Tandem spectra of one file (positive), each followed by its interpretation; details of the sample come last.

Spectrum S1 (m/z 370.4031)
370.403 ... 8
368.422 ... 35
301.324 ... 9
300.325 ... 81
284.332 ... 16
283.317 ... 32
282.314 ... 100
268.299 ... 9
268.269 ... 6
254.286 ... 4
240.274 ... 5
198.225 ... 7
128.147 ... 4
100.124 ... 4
Ion formula probably C24H52NO+. This scan alone may not settle the call. RT = 11.4 min

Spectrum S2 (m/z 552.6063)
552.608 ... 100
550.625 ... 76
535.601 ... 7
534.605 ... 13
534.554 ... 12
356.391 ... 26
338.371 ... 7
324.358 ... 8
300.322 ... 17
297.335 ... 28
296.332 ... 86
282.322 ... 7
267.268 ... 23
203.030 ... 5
Ion formula probably C37H78NO+. RT = 10.7 min

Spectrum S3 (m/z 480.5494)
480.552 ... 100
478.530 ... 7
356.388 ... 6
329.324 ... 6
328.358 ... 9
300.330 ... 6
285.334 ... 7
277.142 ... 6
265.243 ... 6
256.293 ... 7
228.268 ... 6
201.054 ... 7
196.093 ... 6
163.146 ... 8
Ion formula probably C33H70N+. RT = 11.0 min

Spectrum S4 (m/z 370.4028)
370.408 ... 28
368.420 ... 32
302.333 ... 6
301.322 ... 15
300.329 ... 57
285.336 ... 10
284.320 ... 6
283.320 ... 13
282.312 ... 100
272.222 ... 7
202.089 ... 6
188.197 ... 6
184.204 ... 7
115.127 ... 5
Ion formula probably C24H52NO+. This scan alone may not settle the call. Much of the strong signal is not assigned to this ion. RT = 11.4 min

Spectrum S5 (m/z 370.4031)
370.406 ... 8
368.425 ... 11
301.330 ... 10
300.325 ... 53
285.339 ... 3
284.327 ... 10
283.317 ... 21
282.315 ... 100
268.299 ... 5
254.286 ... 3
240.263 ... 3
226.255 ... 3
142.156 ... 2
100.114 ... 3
Ion formula probably C24H52NO+. This scan alone may not settle the call. RT = 11.5 min

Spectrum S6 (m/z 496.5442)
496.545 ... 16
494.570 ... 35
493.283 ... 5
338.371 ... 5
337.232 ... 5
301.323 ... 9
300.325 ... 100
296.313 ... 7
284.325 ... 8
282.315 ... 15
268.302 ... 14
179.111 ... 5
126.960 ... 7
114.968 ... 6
The ion is C33H70NO+. This scan alone may not settle the call. RT = 11.1 min

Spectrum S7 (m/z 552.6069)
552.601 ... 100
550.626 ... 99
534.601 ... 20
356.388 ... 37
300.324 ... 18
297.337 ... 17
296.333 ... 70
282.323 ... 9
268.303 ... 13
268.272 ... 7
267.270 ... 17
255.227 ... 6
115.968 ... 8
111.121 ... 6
Precursor loses H2O to 534.601. RT = 11.4 min

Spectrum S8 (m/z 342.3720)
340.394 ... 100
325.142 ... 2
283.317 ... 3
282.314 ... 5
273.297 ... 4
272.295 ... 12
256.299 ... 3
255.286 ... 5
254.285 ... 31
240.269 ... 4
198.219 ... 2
Ion formula probably C22H48NO+. The call may need more than this one scan. Much of the strong signal is not assigned to this ion. RT = 10.5 min

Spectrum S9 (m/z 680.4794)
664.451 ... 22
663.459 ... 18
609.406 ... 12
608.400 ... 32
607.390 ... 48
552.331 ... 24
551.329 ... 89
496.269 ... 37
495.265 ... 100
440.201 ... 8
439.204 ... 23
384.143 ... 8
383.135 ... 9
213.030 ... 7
Ion formula probably C42H67NO4P+. RT = 10.3 min

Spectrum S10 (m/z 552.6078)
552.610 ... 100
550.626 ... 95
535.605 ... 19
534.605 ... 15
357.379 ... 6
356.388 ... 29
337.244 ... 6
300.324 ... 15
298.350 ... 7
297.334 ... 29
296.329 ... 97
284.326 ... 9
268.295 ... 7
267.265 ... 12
Ion formula probably C37H78NO+. RT = 10.8 min

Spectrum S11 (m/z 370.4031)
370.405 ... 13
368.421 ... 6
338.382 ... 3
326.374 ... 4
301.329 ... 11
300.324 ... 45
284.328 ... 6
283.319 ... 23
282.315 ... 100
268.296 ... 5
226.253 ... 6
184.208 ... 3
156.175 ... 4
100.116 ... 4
Ion formula probably C24H52NO+. This scan alone may not settle the call. RT = 11.4 min.
Fragment ions: m/z 156.175 C10H22N+; m/z 226.253 C15H32N+ (C9H20O lost); m/z 282.315 C19H40N+ (C5H12O lost); m/z 370.405 C24H52NO+ precursor

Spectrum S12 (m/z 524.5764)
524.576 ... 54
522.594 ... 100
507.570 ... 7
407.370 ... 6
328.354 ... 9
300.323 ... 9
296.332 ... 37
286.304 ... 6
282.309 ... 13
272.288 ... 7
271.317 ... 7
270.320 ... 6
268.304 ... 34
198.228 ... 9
Ion formula probably C35H74NO+. This scan alone may not settle the call. Much of the strong signal is not assigned to this ion. RT = 10.6 min

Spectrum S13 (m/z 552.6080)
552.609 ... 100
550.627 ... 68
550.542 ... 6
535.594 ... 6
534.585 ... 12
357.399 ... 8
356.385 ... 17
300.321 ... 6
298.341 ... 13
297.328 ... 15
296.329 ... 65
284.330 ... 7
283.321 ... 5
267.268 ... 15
Ion formula probably C37H78NO+. RT = 10.8 min

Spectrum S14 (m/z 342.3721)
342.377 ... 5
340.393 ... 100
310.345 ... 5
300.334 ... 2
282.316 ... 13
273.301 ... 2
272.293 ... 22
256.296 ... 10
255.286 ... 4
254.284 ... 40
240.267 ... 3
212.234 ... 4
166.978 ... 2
Ion formula probably C22H48NO+. The call may need more than this one scan. RT = 10.5 min

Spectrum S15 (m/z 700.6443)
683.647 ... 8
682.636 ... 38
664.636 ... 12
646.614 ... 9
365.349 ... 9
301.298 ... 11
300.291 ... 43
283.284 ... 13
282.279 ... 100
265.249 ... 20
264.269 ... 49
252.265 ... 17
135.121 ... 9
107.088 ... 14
Ion C42H86NO6+, likely [M+H]+ of C42H85NO6; structure open. Class: Sphingolipids. RT = 11.5 min.
Fragment ions: m/z 264.269 C18H34N+; m/z 282.279 C18H36NO+; m/z 300.291 C18H38NO2+; m/z 646.614 C42H80NO3+ (3 H2O lost); m/z 682.636 C42H84NO5+ (H2O lost)

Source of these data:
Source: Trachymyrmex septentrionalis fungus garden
Instrument: maXis
Material: fungus garden
Treatment: untreated (dry)
Time: day 4
Extract: dichloromethane:methanol 2:1
Data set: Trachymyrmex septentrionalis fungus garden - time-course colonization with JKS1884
